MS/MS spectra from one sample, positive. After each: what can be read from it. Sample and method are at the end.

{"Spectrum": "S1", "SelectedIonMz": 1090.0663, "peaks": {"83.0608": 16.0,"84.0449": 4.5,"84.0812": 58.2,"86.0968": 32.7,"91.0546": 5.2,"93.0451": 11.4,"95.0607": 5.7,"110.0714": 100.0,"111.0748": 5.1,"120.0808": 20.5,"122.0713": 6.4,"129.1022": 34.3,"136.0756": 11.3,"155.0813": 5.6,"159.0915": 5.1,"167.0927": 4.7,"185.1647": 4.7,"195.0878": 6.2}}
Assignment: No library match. No formula scored well. Fragments with one fitting formula: 159.0915 C10H11N2+, 122.0713 C6H8N3+, 120.0808 C8H10N+, 110.0714 C5H8N3+, 95.0607 C5H7N2+, 93.0451 C5H5N2+, 91.0546 C7H7+, 86.0968 C5H12N+, 84.0812 C5H10N+, 83.0608 C4H7N2+. RT 2.4 min.

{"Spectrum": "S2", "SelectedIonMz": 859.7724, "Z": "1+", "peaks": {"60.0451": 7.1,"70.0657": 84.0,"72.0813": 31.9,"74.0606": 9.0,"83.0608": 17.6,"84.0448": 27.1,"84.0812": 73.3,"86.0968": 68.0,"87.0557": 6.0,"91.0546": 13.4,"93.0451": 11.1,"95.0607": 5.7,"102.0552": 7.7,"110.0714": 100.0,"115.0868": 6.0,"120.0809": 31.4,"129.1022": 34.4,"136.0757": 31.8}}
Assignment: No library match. No formula scored well. Fragments with one fitting formula: 120.0809 C8H10N+, 115.0868 C5H11N2O+, 110.0714 C5H8N3+, 102.0552 C4H8NO2+, 95.0607 C5H7N2+, 93.0451 C5H5N2+, 91.0546 C7H7+, 87.0557 C3H7N2O+, 86.0968 C5H12N+, 84.0812 C5H10N+, 84.0448 C4H6NO+, 83.0608 C4H7N2+, 74.0606 C3H8NO+, 72.0813 C4H10N+, 70.0657 C4H8N+, 60.0451 C2H6NO+. RT 2.4 min.

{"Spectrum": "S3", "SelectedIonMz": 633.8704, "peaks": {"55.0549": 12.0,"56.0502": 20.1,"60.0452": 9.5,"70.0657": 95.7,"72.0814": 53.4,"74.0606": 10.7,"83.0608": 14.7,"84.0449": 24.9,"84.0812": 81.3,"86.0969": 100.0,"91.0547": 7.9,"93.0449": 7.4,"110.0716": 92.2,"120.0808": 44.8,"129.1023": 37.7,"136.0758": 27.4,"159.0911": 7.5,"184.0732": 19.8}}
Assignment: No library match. No formula scored well. Fragments with one fitting formula: 120.0808 C8H10N+, 110.0716 C5H8N3+, 93.0449 C5H5N2+, 91.0547 C7H7+, 86.0969 C5H12N+, 84.0812 C5H10N+, 84.0449 C4H6NO+, 83.0608 C4H7N2+, 74.0606 C3H8NO+, 72.0814 C4H10N+, 70.0657 C4H8N+, 60.0452 C2H6NO+, 56.0502 C3H6N+, 55.0549 C4H7+. RT 2.4 min.

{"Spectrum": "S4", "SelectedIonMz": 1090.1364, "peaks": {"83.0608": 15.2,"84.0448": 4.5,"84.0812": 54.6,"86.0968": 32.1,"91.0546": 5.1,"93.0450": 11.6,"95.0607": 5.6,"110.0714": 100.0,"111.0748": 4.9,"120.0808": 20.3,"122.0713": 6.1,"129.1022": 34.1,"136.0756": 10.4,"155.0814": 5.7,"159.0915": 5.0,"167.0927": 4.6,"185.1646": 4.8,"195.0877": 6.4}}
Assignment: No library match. No formula scored well. Fragments with one fitting formula: 122.0713 C6H8N3+, 120.0808 C8H10N+, 110.0714 C5H8N3+, 95.0607 C5H7N2+, 93.0450 C5H5N2+, 91.0546 C7H7+, 86.0968 C5H12N+, 84.0812 C5H10N+, 83.0608 C4H7N2+. RT 2.4 min.

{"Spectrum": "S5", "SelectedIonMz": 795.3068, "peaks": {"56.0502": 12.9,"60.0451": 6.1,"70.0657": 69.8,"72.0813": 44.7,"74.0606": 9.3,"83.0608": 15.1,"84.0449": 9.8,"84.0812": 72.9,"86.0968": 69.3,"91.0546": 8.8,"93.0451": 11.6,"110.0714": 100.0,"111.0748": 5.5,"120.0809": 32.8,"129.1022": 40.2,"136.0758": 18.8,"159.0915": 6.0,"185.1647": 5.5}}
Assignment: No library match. No formula scored well. Fragments with one fitting formula: 159.0915 C10H11N2+, 120.0809 C8H10N+, 110.0714 C5H8N3+, 93.0451 C5H5N2+, 91.0546 C7H7+, 86.0968 C5H12N+, 84.0812 C5H10N+, 84.0449 C4H6NO+, 83.0608 C4H7N2+, 74.0606 C3H8NO+, 72.0813 C4H10N+, 70.0657 C4H8N+, 60.0451 C2H6NO+, 56.0502 C3H6N+. RT 2.4 min.

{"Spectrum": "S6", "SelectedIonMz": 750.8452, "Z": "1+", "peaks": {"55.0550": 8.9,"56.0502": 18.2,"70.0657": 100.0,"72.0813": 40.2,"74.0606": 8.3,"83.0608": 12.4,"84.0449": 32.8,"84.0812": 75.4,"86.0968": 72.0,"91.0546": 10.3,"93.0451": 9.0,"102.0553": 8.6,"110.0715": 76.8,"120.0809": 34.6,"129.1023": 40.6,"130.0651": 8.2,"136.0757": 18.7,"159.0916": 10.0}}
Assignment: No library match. No formula scored well. Fragments with one fitting formula: 159.0916 C10H11N2+, 130.0651 C9H8N+, 120.0809 C8H10N+, 110.0715 C5H8N3+, 102.0553 C4H8NO2+, 93.0451 C5H5N2+, 91.0546 C7H7+, 86.0968 C5H12N+, 84.0812 C5H10N+, 84.0449 C4H6NO+, 83.0608 C4H7N2+, 74.0606 C3H8NO+, 72.0813 C4H10N+, 70.0657 C4H8N+, 56.0502 C3H6N+, 55.0550 C4H7+. RT 2.4 min.

{"Spectrum": "S7", "SelectedIonMz": 281.1383, "Z": "1+", "peaks": {"55.0186": [16.3, "C3H3O+"],"79.0548": [43.1, "C6H7+"],"91.0546": [22.5, "C7H7+"],"93.0703": [33.4, "C7H9+"],"95.0494": [15.7, "C6H7O+"],"105.0701": [16.7, "C8H9+"],"107.0494": [35.9, "C7H7O+"],"117.0700": [26.0, "C9H9+"],"121.0649": [100.0, "C8H9O+"],"131.0856": [16.0, "C10H11+"],"145.0647": [29.7, "C10H9O+"],"149.0597": [33.8, "C9H9O2+"],"159.0804": [44.0, "C11H11O+"],"163.0751": [15.7, "C10H11O2+"],"187.0754": [38.1, "C12H11O2+ (C3H10O3 lost)"],"231.1013": [38.6, "C14H15O3+ (CH6O2 lost)"],"263.1273": [41.5, "C15H19O4+ (H2O lost)"],"281.1378": [57.5, "C15H21O5+ (precursor)"]}}
Assignment: Best ion formula, uncertain: C15H21O5+. This scan alone may not settle the call. Confidence 0.83. RT 2.4 min.

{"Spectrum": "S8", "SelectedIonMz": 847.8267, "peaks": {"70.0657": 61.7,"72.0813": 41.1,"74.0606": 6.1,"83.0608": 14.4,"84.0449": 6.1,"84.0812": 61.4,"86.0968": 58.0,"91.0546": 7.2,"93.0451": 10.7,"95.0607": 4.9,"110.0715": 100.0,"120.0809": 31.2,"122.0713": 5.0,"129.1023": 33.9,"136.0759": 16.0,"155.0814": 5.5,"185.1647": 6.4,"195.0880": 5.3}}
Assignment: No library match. No formula scored well. Fragments with one fitting formula: 122.0713 C6H8N3+, 120.0809 C8H10N+, 110.0715 C5H8N3+, 93.0451 C5H5N2+, 91.0546 C7H7+, 86.0968 C5H12N+, 84.0812 C5H10N+, 84.0449 C4H6NO+, 83.0608 C4H7N2+, 74.0606 C3H8NO+, 72.0813 C4H10N+, 70.0657 C4H8N+. RT 2.4 min.

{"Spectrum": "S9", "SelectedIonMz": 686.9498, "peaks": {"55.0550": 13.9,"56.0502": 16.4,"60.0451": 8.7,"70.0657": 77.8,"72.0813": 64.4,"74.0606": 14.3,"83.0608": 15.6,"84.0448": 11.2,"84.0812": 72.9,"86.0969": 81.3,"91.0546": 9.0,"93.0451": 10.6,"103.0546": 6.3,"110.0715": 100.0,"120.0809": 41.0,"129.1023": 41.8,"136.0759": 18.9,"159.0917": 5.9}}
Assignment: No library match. No formula scored well. Fragments with one fitting formula: 159.0917 C10H11N2+, 120.0809 C8H10N+, 110.0715 C5H8N3+, 103.0546 C8H7+, 93.0451 C5H5N2+, 91.0546 C7H7+, 86.0969 C5H12N+, 84.0812 C5H10N+, 84.0448 C4H6NO+, 83.0608 C4H7N2+, 74.0606 C3H8NO+, 72.0813 C4H10N+, 70.0657 C4H8N+, 60.0451 C2H6NO+, 56.0502 C3H6N+, 55.0550 C4H7+. RT 2.4 min.

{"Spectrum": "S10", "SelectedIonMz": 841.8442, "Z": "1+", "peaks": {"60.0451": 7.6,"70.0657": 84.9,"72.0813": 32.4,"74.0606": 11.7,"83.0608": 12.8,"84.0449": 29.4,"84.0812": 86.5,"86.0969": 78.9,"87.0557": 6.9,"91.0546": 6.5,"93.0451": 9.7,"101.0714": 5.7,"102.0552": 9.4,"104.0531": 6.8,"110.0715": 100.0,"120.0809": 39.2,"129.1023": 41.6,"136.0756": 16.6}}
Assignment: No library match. No formula scored well. Fragments with one fitting formula: 120.0809 C8H10N+, 110.0715 C5H8N3+, 102.0552 C4H8NO2+, 101.0714 C4H9N2O+, 93.0451 C5H5N2+, 91.0546 C7H7+, 87.0557 C3H7N2O+, 86.0969 C5H12N+, 84.0812 C5H10N+, 84.0449 C4H6NO+, 83.0608 C4H7N2+, 74.0606 C3H8NO+, 72.0813 C4H10N+, 70.0657 C4H8N+, 60.0451 C2H6NO+. RT 2.4 min.

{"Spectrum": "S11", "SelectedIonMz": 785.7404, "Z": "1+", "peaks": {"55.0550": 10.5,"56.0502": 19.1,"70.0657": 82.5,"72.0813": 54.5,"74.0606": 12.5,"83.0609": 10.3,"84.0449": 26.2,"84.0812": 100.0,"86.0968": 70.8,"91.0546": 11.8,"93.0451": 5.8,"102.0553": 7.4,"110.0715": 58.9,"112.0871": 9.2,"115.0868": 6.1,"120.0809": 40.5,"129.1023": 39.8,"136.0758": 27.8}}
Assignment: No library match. No formula scored well. Fragments with one fitting formula: 120.0809 C8H10N+, 115.0868 C5H11N2O+, 112.0871 C5H10N3+, 110.0715 C5H8N3+, 102.0553 C4H8NO2+, 93.0451 C5H5N2+, 91.0546 C7H7+, 86.0968 C5H12N+, 84.0812 C5H10N+, 84.0449 C4H6NO+, 83.0609 C4H7N2+, 74.0606 C3H8NO+, 72.0813 C4H10N+, 70.0657 C4H8N+, 56.0502 C3H6N+, 55.0550 C4H7+. RT 2.4 min.

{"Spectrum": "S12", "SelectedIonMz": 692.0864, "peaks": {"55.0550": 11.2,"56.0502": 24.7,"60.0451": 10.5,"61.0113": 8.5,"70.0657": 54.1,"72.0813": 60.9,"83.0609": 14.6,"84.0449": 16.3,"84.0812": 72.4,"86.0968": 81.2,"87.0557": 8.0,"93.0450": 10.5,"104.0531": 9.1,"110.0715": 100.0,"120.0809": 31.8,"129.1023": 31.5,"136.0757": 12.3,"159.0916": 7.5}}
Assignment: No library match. No formula scored well. Fragments with one fitting formula: 159.0916 C10H11N2+, 120.0809 C8H10N+, 110.0715 C5H8N3+, 93.0450 C5H5N2+, 87.0557 C3H7N2O+, 86.0968 C5H12N+, 84.0812 C5H10N+, 84.0449 C4H6NO+, 83.0609 C4H7N2+, 72.0813 C4H10N+, 70.0657 C4H8N+, 60.0451 C2H6NO+, 56.0502 C3H6N+, 55.0550 C4H7+. RT 2.5 min.

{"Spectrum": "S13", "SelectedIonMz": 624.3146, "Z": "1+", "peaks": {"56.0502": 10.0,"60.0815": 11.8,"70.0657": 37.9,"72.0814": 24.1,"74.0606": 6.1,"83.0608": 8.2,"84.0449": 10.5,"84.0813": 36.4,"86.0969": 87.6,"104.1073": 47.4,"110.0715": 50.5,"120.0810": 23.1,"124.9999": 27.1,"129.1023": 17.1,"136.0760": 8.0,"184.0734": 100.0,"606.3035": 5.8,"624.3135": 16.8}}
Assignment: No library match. No formula scored well. Fragments with one fitting formula: 120.0810 C8H10N+, 110.0715 C5H8N3+, 104.1073 C5H14NO+, 86.0969 C5H12N+, 84.0813 C5H10N+, 84.0449 C4H6NO+, 83.0608 C4H7N2+, 74.0606 C3H8NO+, 72.0814 C4H10N+, 70.0657 C4H8N+, 60.0815 C3H10N+, 56.0502 C3H6N+. RT 2.4 min.

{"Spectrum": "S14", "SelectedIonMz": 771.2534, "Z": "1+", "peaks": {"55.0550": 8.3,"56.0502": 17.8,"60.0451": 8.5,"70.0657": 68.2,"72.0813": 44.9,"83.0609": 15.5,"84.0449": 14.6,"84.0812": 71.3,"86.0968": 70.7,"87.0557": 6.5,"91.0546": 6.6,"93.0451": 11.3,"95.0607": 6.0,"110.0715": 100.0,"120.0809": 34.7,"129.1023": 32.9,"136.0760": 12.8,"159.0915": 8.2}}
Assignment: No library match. No formula scored well. Fragments with one fitting formula: 159.0915 C10H11N2+, 120.0809 C8H10N+, 110.0715 C5H8N3+, 95.0607 C5H7N2+, 93.0451 C5H5N2+, 91.0546 C7H7+, 87.0557 C3H7N2O+, 86.0968 C5H12N+, 84.0812 C5H10N+, 84.0449 C4H6NO+, 83.0609 C4H7N2+, 72.0813 C4H10N+, 70.0657 C4H8N+, 60.0451 C2H6NO+, 56.0502 C3H6N+, 55.0550 C4H7+. RT 2.5 min.

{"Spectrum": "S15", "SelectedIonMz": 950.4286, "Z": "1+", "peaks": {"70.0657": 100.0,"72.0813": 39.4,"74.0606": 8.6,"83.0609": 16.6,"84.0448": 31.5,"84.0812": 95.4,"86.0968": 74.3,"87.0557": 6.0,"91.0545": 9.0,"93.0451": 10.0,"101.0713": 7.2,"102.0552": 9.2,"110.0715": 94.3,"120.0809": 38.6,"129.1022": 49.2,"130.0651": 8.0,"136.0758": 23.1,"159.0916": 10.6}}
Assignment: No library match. No formula scored well. Fragments with one fitting formula: 159.0916 C10H11N2+, 130.0651 C9H8N+, 120.0809 C8H10N+, 110.0715 C5H8N3+, 102.0552 C4H8NO2+, 101.0713 C4H9N2O+, 93.0451 C5H5N2+, 91.0545 C7H7+, 87.0557 C3H7N2O+, 86.0968 C5H12N+, 84.0812 C5H10N+, 84.0448 C4H6NO+, 83.0609 C4H7N2+, 74.0606 C3H8NO+, 72.0813 C4H10N+, 70.0657 C4H8N+. RT 2.4 min.

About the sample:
Organism: Golden Syrian hamster
MS platform: Q Exactive Plus
Material: spleen
Treatment: no antibiotics
Method: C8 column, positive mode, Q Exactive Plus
Health: infected with Leishmania donovani
Data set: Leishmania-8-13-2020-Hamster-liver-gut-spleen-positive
